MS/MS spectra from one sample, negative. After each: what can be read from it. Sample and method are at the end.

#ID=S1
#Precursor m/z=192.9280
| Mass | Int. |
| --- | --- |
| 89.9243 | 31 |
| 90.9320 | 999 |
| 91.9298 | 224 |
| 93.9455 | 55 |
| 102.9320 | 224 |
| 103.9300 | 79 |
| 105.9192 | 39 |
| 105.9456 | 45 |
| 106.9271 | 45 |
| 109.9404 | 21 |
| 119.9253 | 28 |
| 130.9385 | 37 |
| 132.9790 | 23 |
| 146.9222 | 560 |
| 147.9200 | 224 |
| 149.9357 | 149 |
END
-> Reads as inorganic or metal-containing ion. Estimated probability 0.80. It comes off at 2.7 min. Energy setting: 21.5.

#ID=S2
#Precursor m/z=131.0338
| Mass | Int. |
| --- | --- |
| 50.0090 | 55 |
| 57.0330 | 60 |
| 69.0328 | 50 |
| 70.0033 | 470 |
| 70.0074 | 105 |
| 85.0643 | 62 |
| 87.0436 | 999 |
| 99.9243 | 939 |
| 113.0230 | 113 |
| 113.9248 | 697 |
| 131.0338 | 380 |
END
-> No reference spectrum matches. Formula: undetermined. Mass differences fit CO2 to 87.0436. The spectrum may be mixed. It comes off at 2.8 min. Energy setting: 21.5.

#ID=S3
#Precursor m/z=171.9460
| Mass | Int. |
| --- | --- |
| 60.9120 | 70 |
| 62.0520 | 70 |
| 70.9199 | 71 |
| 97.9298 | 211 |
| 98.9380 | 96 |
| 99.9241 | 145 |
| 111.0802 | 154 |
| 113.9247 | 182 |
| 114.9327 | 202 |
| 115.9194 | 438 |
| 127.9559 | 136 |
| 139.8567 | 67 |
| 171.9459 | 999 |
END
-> Reads as inorganic or metal-containing ion. Estimated probability 0.80. It comes off at 2.8 min. Energy setting: 21.5.

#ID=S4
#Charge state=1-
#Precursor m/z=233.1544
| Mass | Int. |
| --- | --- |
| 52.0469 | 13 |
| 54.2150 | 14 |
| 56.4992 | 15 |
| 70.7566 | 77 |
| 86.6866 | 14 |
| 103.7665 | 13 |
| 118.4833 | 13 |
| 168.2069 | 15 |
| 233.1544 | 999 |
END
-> Ion formula probably C15H21O2-. This ion alone may not settle the call. It comes off at 2.8 min. Energy setting: 21.5.

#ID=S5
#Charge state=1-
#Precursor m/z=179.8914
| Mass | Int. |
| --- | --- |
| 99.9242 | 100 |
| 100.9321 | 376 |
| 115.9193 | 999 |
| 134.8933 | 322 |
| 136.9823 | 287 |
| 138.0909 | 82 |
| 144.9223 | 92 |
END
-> Reads as inorganic or metal-containing ion. Estimated probability 0.80. It comes off at 2.7 min. Energy setting: 21.5.

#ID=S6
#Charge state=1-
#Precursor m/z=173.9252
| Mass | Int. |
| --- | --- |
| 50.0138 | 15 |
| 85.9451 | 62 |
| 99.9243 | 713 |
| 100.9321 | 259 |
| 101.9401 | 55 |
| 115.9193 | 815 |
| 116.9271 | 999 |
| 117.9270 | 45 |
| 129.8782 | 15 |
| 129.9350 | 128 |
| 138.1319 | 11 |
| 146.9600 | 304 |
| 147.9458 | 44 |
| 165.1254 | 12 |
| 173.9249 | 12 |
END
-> Reads as inorganic or metal-containing ion. Estimated probability 0.80. It comes off at 2.7 min. Energy setting: 21.5.

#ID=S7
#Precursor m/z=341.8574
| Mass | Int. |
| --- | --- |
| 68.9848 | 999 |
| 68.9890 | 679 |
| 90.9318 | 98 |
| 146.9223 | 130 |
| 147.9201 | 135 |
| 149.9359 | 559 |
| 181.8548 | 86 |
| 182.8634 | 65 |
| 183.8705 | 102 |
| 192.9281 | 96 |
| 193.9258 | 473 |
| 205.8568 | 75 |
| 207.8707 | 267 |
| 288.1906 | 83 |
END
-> Reads as inorganic or metal-containing ion. Estimated probability 0.80. It comes off at 2.7 min. Energy setting: 21.5.

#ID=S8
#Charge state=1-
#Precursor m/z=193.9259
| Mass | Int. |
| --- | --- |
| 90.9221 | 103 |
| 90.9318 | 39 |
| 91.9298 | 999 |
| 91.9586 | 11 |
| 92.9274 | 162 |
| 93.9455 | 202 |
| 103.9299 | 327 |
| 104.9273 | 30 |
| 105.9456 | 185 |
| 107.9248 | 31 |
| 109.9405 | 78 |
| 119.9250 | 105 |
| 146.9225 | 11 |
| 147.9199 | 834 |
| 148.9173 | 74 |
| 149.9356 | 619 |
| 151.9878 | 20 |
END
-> Reads as inorganic or metal-containing ion. Estimated probability 0.80. It comes off at 2.7 min. Energy setting: 21.5.

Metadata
Species: Solanum lycopersicum
Mass spectrometer: Thermo Q Exactive Plus Orbitrap
Extract: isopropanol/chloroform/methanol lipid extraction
Treatment: control (no waterlogging)
Strain: Moneymaker
Method: C30 reversed phase, negative mode
Material: roots
Sample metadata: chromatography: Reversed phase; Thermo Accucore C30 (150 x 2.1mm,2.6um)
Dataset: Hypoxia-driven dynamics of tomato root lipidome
